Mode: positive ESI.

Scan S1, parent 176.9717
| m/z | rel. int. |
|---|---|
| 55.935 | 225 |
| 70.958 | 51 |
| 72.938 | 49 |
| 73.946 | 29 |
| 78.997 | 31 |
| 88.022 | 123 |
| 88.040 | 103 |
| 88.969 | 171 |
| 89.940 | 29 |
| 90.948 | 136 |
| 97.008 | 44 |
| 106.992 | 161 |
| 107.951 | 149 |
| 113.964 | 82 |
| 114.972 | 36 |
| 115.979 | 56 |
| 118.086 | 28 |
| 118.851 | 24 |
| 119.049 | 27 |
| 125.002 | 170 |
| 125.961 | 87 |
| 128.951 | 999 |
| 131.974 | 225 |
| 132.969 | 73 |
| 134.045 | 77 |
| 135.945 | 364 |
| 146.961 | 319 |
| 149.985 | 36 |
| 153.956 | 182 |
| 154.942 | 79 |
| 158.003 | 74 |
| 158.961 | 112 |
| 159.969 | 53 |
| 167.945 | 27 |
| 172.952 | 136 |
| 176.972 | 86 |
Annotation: Reads as inorganic or metal-containing ion. (p = 0.80). RT 109 s.

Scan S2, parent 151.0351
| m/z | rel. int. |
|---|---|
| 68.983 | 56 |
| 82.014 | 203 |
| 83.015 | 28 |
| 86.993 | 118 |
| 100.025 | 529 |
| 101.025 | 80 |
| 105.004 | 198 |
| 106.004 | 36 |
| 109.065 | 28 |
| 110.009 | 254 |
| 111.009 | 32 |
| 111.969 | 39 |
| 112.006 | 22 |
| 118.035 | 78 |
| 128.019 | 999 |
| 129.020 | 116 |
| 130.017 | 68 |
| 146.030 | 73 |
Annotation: Probably not a sample metabolite as such: magnesium adduct ion, MgC5H7N2O2+. (p = 0.79). RT 114 s.

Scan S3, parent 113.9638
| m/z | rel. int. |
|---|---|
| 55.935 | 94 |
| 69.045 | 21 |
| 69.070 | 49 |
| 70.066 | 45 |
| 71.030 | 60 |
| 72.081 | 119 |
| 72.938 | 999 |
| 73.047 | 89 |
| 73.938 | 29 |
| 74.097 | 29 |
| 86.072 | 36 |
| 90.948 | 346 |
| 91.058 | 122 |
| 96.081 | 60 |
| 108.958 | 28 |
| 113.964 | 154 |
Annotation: Probably not a sample metabolite as such: iron adduct ion, FeC2H4NO+. (p = 0.97). RT 110 s.

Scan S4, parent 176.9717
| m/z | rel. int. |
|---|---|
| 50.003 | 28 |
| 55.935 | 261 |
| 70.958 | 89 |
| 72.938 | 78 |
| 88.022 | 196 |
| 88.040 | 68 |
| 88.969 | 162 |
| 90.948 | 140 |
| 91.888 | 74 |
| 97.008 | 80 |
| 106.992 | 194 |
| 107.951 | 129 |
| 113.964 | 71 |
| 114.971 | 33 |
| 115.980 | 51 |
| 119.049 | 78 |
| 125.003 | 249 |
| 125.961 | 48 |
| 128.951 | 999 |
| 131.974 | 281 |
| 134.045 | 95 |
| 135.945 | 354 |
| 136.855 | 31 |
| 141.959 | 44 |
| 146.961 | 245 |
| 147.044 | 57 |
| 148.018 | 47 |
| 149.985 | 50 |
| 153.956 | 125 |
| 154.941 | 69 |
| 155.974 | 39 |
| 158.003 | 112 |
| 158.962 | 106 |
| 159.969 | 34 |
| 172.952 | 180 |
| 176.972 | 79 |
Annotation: Reads as inorganic or metal-containing ion. (p = 0.80). RT 120 s.

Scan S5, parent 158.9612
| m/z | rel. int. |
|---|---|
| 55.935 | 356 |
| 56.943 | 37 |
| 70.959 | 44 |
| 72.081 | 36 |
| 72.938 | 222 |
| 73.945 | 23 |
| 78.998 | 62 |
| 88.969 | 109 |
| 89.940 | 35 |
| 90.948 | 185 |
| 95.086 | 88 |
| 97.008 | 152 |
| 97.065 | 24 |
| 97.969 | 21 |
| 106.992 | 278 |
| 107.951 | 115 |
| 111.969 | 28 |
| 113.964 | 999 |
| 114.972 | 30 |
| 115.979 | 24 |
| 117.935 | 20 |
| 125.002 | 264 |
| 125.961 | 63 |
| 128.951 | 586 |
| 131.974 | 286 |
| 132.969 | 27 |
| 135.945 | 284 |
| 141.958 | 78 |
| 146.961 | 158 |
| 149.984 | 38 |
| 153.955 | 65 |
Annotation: Reads as inorganic or metal-containing ion. (p = 0.80). RT 133 s.

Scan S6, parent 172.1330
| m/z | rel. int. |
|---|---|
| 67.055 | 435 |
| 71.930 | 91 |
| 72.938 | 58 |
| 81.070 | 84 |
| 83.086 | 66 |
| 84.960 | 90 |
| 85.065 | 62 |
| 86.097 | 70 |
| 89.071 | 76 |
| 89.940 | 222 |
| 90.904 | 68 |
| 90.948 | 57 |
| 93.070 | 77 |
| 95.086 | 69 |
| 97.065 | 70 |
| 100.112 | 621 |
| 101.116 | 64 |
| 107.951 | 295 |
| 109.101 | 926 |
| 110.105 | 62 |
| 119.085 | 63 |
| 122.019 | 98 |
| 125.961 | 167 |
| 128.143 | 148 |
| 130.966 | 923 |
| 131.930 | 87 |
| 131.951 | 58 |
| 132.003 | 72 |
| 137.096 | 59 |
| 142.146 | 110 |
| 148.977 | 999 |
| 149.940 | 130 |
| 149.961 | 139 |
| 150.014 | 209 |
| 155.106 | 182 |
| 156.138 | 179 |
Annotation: Composition C9H18NO2+; not identified further. Some main peaks are unassigned, so the spectrum may be mixed. RT 124 s.

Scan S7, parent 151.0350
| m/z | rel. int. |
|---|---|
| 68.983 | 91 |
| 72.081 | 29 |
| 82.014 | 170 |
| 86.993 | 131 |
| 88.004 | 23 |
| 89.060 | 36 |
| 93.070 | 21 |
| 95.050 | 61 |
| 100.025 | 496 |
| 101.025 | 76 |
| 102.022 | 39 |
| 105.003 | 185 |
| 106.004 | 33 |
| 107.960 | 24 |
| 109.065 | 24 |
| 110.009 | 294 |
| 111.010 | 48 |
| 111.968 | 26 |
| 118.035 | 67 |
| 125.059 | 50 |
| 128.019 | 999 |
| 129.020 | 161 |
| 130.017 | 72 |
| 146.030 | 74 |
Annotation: Probably not a sample metabolite as such: magnesium adduct ion, MgC5H7N2O2+. (p = 0.79). RT 125 s.

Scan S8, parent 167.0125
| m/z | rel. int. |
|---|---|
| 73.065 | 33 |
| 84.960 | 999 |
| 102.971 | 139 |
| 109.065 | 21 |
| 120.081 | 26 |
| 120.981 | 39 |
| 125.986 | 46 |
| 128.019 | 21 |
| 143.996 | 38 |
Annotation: Reads as inorganic or metal-containing ion. (p = 0.80). RT 116 s.

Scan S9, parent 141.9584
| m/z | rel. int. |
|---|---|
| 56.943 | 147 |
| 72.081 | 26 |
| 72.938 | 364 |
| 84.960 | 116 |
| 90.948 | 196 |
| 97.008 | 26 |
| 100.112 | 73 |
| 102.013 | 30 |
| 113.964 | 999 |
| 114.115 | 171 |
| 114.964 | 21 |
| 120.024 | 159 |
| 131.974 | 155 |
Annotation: Reads as inorganic or metal-containing ion. (p = 0.80). RT 113 s.

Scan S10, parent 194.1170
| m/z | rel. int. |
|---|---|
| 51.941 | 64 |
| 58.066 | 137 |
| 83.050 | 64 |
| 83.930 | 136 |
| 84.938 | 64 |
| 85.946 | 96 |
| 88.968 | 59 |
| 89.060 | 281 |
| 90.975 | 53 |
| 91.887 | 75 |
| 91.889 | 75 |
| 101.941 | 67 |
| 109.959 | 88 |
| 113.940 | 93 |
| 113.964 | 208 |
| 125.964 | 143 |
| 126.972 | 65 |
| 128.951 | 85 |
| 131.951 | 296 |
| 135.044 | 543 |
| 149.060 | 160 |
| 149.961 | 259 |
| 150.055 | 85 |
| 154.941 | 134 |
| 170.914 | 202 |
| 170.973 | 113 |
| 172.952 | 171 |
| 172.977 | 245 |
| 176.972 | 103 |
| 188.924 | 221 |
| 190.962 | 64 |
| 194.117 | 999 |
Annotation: Best ion formula, uncertain: C11H16NO2+. RT 117 s.

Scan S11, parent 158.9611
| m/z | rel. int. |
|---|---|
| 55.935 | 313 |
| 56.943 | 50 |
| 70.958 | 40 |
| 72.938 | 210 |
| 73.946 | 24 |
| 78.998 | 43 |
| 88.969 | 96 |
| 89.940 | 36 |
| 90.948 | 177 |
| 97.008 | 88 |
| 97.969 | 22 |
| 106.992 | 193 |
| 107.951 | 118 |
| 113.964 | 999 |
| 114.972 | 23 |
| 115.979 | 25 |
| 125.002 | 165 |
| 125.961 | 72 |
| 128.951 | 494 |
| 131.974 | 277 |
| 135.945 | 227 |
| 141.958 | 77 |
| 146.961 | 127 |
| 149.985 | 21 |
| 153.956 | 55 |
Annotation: Reads as inorganic or metal-containing ion. (p = 0.80). RT 111 s.

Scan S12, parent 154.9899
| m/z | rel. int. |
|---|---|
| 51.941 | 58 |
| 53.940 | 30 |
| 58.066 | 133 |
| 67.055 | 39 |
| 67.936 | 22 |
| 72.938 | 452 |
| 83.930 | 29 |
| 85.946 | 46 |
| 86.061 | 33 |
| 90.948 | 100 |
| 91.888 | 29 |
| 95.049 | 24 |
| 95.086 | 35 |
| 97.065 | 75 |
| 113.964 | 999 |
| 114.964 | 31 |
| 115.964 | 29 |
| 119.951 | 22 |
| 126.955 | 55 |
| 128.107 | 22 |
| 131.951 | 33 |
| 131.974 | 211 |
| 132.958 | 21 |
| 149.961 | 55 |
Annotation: Reads as inorganic or metal-containing ion. (p = 0.80). RT 116 s.

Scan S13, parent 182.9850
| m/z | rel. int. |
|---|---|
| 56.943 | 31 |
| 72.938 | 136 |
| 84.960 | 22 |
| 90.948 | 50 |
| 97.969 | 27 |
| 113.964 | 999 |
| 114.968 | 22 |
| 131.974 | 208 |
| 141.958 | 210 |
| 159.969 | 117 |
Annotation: Reads as inorganic or metal-containing ion. (p = 0.80). RT 121 s.

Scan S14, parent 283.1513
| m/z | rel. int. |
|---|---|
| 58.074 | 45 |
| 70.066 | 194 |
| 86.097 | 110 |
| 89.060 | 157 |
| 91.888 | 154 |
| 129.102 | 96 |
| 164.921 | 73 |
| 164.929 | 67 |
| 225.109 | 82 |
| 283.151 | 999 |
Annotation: By mass alone: 129.102 C6H13N2O+, 89.060 C4H9O2+, 86.097 C5H12N+. Commonly read as 89.060 (polyethylene glycol unit), 86.097 (leucine or isoleucine immonium), though other structures fit. RT 127 s.

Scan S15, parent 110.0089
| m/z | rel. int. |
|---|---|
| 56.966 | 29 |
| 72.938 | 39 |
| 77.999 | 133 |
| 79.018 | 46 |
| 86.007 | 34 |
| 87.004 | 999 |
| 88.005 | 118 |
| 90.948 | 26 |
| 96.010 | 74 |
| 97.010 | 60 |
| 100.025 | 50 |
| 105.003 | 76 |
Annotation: Probably not a sample metabolite as such: magnesium adduct ion, MgC3H4NO2+. (p = 0.94). RT 112 s.

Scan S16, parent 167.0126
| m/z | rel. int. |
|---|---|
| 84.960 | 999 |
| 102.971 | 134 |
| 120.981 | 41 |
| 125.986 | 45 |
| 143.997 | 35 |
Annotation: Reads as inorganic or metal-containing ion. (p = 0.80). RT 130 s.

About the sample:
Source: Homo sapiens
MS platform: Q Exactive
Study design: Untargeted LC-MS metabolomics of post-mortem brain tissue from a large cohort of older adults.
Material: brain tissue
Project: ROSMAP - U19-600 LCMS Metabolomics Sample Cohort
